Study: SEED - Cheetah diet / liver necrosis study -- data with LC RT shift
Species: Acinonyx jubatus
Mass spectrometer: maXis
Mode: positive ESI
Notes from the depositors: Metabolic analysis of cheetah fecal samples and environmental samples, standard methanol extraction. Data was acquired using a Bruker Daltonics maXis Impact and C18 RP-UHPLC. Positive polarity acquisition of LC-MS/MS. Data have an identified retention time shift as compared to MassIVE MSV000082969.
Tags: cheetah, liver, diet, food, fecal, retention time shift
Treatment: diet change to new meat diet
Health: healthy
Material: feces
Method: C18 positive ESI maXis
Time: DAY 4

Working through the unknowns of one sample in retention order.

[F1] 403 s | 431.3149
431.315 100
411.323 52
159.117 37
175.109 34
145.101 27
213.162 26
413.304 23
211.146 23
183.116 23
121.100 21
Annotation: Composition C27H43O4+; not identified further.

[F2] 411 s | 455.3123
455.311 100 precursor
165.091 6 C10H13O2+
453.295 5
121.099 5
135.114 5
109.100 4 C8H13+
399.325 4
381.309 3
107.085 3 C8H11+
151.112 3 C10H15O+
Annotation: Ion C27H44NaO4+, likely [M+Na]+ of C27H44O4; structure open.
Possible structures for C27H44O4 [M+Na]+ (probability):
  Calcitetrol, C=C1C(=CC=C2CCCC3(C)C2CCC3C(C)CCC(O)C(C)(C)O)CC(O)CC1O (0.32)
  1-alpha-25,26-dihydroxy-vitamin D3, C=C1C(=CC=C2CCCC3(C)C2CCC3C(C)CCCC(C)(O)CO)CC(O)CC1O (0.07)
  something else (0.61)

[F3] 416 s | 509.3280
245.047 100 C10H13O5S+
165.090 87 C10H13O2+
205.122 31 C13H17O2+
285.078 25 C13H17O5S+
246.050 12
166.094 8
247.043 5
206.125 4
Annotation: Ion C29H49O5S+, likely [M+H]+ of C29H48O5S; structure open.
Possible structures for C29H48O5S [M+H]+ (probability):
  Cc1c(C)c2c(c(C)c1OS(=O)(=O)O)CCC(C)(C=CCC(C)CCCC(C)CCCC(C)C)O2 (in silico) (0.10)
  something else (0.90)

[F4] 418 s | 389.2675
165.090 100 C10H13O2+
149.095 22 C10H13O+
205.121 19 C13H17O2+
191.106 17 C12H15O2+
137.096 17 C9H13O+
177.091 13 C11H13O2+
231.135 11
203.105 10 C13H15O2+
163.112 10 C11H15O+
109.101 9 C8H13+
Annotation: Ion C24H37O4+, likely [M+H]+ of C24H36O4; structure open.
Possible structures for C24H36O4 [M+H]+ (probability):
  CC(=CCCC(C)CCCC1(C)CCc2c(C)c(O)c(C)c(C)c2O1)C(=O)O (in silico) (0.15)
  CCCCCCCC=CC1(C)CCc2c(C)c(OCC(=O)O)c(C)c(C)c2O1 (0.09)
  something else (0.76)

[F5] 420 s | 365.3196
211.147 100 C16H19+
283.243 64
170.107 43
365.317 42 precursor
169.101 34 C13H13+
171.116 31 C13H15+
155.085 30 C12H11+
196.124 29 C15H16+•
297.258 28
309.258 26 C23H33+ loss of C4H8
Annotation: Best ion formula, uncertain: C27H41+.
Possible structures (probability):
  Cc1cc2c(c3c1C(C(C)CCCC(C)C)CC3)CCC1CC(O)CCC21C as [M+H-H2O]+ (0.09)
  Cc1c2c(cc3c1CCC1(C)C3CCC1C(C)CCCC(C)C)C=CCC2 as [M+H]+ (0.05)
  something else (0.86)

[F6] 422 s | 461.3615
165.090 100 C10H13O2+
205.123 18
177.092 13
166.094 11
123.117 11 C9H15+
217.120 8
187.113 7
231.140 7
135.115 7 C10H15+
109.099 6
Annotation: Ion C29H49O4+, likely [M+H]+ of C29H48O4; structure open.
Possible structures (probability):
  13'-carboxy-alpha-tocopherol, Cc1c(C)c2c(c(C)c1O)CCC(C)(CCCC(C)CCCC(C)CCCC(C)C(=O)O)O2 as [M+H]+ (0.30)
  Cc1c(C)c2c(c(C)c1O)CCC(C)(CCCC(C)CCCC(C)(O)CCC(O)C(C)(C)O)O2 as [M+H-H2O]+ (0.04)
  something else (0.66)

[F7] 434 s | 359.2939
135.116 100 C10H15+
149.132 81 C11H17+
121.101 68 C9H13+
107.085 63 C8H11+
163.147 47
109.100 44 C8H13+
95.085 44 C7H11+
81.070 32 C6H9+
359.294 31 precursor
93.070 28 C7H9+
Annotation: [M+H-H2O]+ of C24H40O3; best candidate, uncertain: Lithocholic acid, CC(CCC(=O)O)C1CCC2C3CCC4CC(O)CCC4(C)C3CCC12C.
Possible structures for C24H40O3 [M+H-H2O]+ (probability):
  Lithocholic acid, CC(CCC(=O)O)C1CCC2C3CCC4CC(O)CCC4(C)C3CCC12C (0.60)
  CC(CCC(=O)O)C1CCC2C3CCC4CCCC(O)C4(C)C3CCC12C (0.04)
  7alpha-Hydroxy-5beta-cholan-24-oic Acid, CC(CCC(=O)O)C1CCC2C3C(O)CC4CCCCC4(C)C3CCC12C (0.03)
  something else (0.33)

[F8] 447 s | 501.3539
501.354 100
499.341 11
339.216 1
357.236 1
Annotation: Best ion formula, uncertain: C31H49O5+. This scan alone may not settle the call.
